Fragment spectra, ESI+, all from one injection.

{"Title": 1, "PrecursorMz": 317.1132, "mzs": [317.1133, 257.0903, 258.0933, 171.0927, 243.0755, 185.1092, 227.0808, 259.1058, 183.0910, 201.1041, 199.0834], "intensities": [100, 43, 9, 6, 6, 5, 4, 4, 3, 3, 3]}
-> C12H23NaO6P+; most likely C12H23O6P as [M+Na]+. No structure assigned. This scan alone may not settle the call. Estimated probability 0.73. Eluted at 21 s.
Chance of each structure for C12H23O6P [M+Na]+: (7-dimethoxyphosphoryl-5-methyl-6-oxoheptyl) acetate, COP(=O)(CC(=O)C(C)CCCCOC(C)=O)OC (37%); not listed (63%)
Peaks: 227.0808 C9H17NaO3P+ loss of C3H6O3; 243.0755 C9H17NaO4P+ loss of C3H6O2; 257.0903 C10H19NaO4P+ loss of C2H4O2; 259.1058 C10H21NaO4P+ loss of C2H2O2; 317.1133 C12H23NaO6P+ precursor

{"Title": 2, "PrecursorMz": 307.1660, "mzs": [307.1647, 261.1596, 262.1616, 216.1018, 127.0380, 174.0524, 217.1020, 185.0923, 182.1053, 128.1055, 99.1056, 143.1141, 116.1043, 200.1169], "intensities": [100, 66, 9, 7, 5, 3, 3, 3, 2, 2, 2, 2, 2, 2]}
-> Mass differences fit CH2O2 to 261.1596, C3H9NO2 to 216.1018. Tentative formulas, best first: C16H23N2O4+ (46% of fragment height). If right, neutral C16H22N2O4, [M+H]+. If C16H23N2O4+: main product ions: 261.1596 C15H21N2O2+, 216.1018 C13H14NO2+, 127.0380 C6H7O3+. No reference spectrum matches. Eluted at 22 s.

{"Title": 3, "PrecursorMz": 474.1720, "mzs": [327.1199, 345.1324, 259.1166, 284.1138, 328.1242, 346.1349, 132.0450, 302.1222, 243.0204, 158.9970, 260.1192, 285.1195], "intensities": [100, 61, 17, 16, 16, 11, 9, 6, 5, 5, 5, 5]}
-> Likely Folinic acid, Nc1nc(=O)c2c([nH]1)NCC(CNc1ccc(C(=O)NC(CCC(=O)O)C(=O)O)cc1)N2C=O (C20H23N7O7, [M+H]+). Class: Carboxylic acids and derivatives. Estimated probability 0.74. Eluted at 42 s.
Chance of each structure for C20H23N7O7 [M+H]+: Folinic acid, Nc1nc(=O)c2c([nH]1)NCC(CNc1ccc(C(=O)NC(CCC(=O)O)C(=O)O)cc1)N2C=O (74%); CN1C(=O)c2nc(N)nc(=O)n2CC1CNc1ccc(C(=O)NC(CCC(=O)O)C(=O)O)cc1 (5%); 10-Formyltetrahydrofolate, Nc1nc2c(c(=O)[nH]1)NC(CN(C=O)c1ccc(C(=O)NC(CCC(=O)O)C(=O)O)cc1)CN2 (3%); not listed (18%)
Peaks: 132.0450 C8H6NO+; 259.1166 C12H19O6+; 284.1138 C14H14N5O2+; 302.1222 C13H20NO7+; 327.1199 C15H15N6O3+ (piece *C(=O)c1ccc(NCC2CNc3[nH]c(N)nc(=O)c3N2C=O)cc1)

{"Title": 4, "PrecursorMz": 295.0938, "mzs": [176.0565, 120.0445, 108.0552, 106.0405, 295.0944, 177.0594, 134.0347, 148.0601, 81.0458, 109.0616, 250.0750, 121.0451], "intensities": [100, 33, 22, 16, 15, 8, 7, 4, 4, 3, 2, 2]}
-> Composition C14H11N6O2+; not identified further. Class: Pteridines and derivatives. Estimated probability 0.97. Eluted at 150 s.
Chance of each structure for C14H12N6O3 [M+H-H2O]+: Pteroic acid, Nc1nc(O)c2nc(CNc3ccc(C(=O)O)cc3)cnc2n1 (30%); not listed (70%)
Peaks: 106.0405 C5H4N3+; 108.0552 C5H6N3+; 120.0445 C7H6NO+; 134.0347 C6H4N3O+; 176.0565 C7H6N5O+; 295.0944 C14H11N6O2+ precursor

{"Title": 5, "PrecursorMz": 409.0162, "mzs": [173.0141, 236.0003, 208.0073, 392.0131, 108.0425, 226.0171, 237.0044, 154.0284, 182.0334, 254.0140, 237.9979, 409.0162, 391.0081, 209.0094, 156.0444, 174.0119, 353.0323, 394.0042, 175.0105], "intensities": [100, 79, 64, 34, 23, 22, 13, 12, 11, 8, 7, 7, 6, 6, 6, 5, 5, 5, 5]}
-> [M+H]+ of C16H12N2O7S2; best candidate, uncertain: Food Yellow 3 free acid, O=S(=O)(O)c1ccc(N=Nc2c(O)ccc3cc(S(=O)(=O)O)ccc23)cc1. Class: Naphthalenes. Estimated probability 0.63. Eluted at 176 s.
Chance of each structure for C16H12N2O7S2 [M+H]+: Food Yellow 3 free acid, O=S(=O)(O)c1ccc(N=Nc2c(O)ccc3cc(S(=O)(=O)O)ccc23)cc1 (63%); O=S(=O)(O)c1cccc(N=Nc2c(O)ccc3cc(S(=O)(=O)O)ccc23)c1 (8%); not listed (29%)
Peaks: 156.0444 C10H6NO+; 173.0141 C6H7NO3S+•; 226.0171 C9H8NO4S+; 236.0003 C10H6NO4S+; 392.0131 C16H12N2O6S2+•; 409.0162 C16H13N2O7S2+ precursor

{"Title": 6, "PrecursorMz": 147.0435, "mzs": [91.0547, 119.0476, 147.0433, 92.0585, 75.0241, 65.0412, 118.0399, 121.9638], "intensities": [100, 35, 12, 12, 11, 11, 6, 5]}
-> Mass differences fit CO to 119.0476. Small ions: 118.0399 C6H4N3+, 91.0547 C7H7+. No formula scored well. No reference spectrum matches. Eluted at 204 s.

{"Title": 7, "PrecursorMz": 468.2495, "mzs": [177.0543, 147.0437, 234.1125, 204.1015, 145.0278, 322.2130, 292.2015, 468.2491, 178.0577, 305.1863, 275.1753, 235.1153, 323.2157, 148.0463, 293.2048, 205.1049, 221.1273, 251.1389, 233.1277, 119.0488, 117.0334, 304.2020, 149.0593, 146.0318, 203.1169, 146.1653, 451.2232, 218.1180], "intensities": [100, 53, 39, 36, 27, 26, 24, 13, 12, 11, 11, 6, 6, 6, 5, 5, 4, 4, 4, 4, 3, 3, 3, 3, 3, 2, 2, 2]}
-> Tentatively COc1cc(C=CC(=O)NCCCCN(CCCN)C(=O)C=Cc2ccc(O)cc2)ccc1O or a related isomer (C26H33N3O5, [M+H]+). Class: Cinnamic acids and derivatives. Estimated probability 0.53. Eluted at 209 s.
Chance of each structure for C26H33N3O5 [M+H]+: COc1cc(C=CC(=O)NCCCCN(CCCN)C(=O)C=Cc2ccc(O)cc2)ccc1O (12%); COc1cc(C=CC(=O)NCCCCNCCCNC(=O)C=Cc2ccc(O)cc2)ccc1O (11%); COc1cc(C=CC(=O)N(CCCCN)CCCNC(=O)C=Cc2ccc(O)cc2)ccc1O (10%); COc1cc(C=CC(=O)NCCCNCCCCNC(=O)C=Cc2ccc(O)cc2)ccc1O (5%); not listed (62%)
Peaks: 145.0278 C9H5O2+; 147.0437 C9H7O2+; 177.0543 C10H9O3+; 204.1015 C12H14NO2+; 221.1273 C12H17N2O2+; 234.1125 C13H16NO3+; 275.1753 C16H23N2O2+; 292.2015 C16H26N3O2+; 305.1863 C17H25N2O3+; 322.2130 C17H28N3O3+; 468.2491 C26H34N3O5+ precursor

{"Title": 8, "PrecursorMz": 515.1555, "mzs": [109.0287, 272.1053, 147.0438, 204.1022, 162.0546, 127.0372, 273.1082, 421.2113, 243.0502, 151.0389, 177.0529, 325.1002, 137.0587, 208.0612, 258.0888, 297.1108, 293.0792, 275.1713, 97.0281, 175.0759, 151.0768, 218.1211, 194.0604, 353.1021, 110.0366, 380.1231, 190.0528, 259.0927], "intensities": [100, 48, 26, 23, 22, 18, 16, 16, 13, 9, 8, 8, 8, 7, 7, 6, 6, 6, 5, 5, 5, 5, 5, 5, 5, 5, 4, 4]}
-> Small ions: 109.0287 C6H5O2+, 97.0281 C5H5O2+. No formula scored well. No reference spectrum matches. Eluted at 212 s.

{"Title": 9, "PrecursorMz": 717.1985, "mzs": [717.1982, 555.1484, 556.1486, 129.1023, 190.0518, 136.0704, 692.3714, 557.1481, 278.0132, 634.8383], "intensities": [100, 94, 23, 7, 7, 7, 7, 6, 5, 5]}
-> Small ions: 129.1023 C6H13N2O+. Tentative formulas, best first: C23H38N6O18P+ (85% of fragment height). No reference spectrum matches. Eluted at 212 s.

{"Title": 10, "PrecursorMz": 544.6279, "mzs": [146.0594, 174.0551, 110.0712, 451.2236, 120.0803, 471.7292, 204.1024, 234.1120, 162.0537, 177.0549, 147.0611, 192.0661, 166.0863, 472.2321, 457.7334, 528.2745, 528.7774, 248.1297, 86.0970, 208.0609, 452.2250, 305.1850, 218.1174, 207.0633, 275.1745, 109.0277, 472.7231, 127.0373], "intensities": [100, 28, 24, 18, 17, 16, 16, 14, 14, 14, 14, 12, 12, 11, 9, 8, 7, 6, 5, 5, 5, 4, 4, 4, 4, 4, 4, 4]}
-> Small ions: 120.0803 C8H10N+, 110.0712 C5H8N3+, 86.0970 C5H12N+. No formula scored well. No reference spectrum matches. Eluted at 222 s.

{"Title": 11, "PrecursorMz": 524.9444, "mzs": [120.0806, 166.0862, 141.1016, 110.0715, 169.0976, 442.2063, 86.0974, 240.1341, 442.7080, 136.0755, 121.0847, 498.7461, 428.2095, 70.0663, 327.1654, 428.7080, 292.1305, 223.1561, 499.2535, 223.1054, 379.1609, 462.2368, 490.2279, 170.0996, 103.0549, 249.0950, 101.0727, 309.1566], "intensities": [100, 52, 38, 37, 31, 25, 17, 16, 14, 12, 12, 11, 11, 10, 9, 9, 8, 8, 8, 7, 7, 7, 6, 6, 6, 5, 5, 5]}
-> Small ions: 136.0755 C8H10NO+, 120.0806 C8H10N+. No formula scored well. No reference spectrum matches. Eluted at 235 s.

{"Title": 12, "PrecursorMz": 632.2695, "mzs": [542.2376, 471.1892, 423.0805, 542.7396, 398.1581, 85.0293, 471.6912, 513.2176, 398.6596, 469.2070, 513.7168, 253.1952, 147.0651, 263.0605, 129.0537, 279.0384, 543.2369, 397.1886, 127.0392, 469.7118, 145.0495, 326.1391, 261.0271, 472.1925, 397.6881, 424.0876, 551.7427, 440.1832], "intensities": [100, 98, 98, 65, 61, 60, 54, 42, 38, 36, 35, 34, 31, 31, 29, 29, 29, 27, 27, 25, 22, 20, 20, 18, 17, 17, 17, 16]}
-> Small ions: 147.0651 C6H11O4+, 145.0495 C6H9O4+, 127.0392 C6H7O3+. No formula scored well. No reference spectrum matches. Eluted at 267 s.

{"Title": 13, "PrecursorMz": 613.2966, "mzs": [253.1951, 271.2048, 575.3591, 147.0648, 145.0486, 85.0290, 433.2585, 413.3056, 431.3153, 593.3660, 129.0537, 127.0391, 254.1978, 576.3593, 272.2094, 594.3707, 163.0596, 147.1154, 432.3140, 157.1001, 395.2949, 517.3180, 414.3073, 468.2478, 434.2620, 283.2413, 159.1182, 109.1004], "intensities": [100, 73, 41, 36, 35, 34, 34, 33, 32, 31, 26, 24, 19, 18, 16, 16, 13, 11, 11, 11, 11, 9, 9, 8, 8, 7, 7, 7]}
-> Small ions: 127.0391 C6H7O3+, 109.1004 C8H13+. No formula scored well. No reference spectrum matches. Eluted at 268 s.

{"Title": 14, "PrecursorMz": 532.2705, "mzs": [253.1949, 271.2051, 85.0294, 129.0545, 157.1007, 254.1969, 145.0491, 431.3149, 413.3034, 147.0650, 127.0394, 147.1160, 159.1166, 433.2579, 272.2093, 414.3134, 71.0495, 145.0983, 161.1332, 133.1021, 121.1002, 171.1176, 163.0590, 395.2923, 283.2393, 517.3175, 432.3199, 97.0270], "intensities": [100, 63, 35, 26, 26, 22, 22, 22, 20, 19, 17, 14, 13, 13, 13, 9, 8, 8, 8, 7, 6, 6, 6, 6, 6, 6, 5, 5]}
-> Small ions: 159.1166 C12H15+, 157.1007 C12H13+, 147.1160 C11H15+, 129.0545 C6H9O3+, 127.0394 C6H7O3+, 71.0495 C4H7O+. No formula scored well. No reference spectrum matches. Eluted at 272 s.

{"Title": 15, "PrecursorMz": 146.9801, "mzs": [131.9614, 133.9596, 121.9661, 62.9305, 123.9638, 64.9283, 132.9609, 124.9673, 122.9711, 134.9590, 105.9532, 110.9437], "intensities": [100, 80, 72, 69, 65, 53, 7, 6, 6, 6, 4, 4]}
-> Reads as inorganic or metal-containing ion. Estimated probability 0.80. Eluted at 471 s.

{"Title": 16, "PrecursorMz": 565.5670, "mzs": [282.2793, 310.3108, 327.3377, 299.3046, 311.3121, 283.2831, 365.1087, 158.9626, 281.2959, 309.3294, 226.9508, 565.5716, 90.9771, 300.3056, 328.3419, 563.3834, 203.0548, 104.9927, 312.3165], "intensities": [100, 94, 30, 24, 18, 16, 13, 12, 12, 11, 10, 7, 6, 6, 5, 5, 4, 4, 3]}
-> Tentative composition C36H73N2O2+. The call may need more than this one scan. Estimated probability 0.83. Eluted at 763 s.
Chance of each structure for C36H72N2O2 [M+H]+: N-[2-(hexadecanoylamino)ethyl]octadecanamide, CCCCCCCCCCCCCCCCCC(=O)NCCNC(=O)CCCCCCCCCCCCCCC (11%); CCCCCCCCCCCCCCCC(=O)NCCN(CC)C(=O)CCCCCCCCCCCCCCC (in silico) (5%); not listed (84%)
Peaks: 281.2959 C18H37N2+; 282.2793 C18H36NO+; 299.3046 C18H39N2O+; 310.3108 C20H40NO+; 327.3377 C20H43N2O+; 565.5716 C36H73N2O2+ precursor

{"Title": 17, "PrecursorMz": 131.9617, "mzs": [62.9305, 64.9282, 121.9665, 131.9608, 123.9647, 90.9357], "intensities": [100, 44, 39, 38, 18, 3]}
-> Reads as inorganic or metal-containing ion. Estimated probability 0.80. Eluted at 765 s.

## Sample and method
Source given for the study: food metagenome
Mass spectrometer: maXis
Extract: ethanol-water (19:1)
Setting: solid material, frozen
Material: Capn_Crunch
Method: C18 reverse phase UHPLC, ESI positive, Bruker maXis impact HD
Food category: food_source_plant
Study: GFOP - Food - Beverage - Data set 1
Keywords: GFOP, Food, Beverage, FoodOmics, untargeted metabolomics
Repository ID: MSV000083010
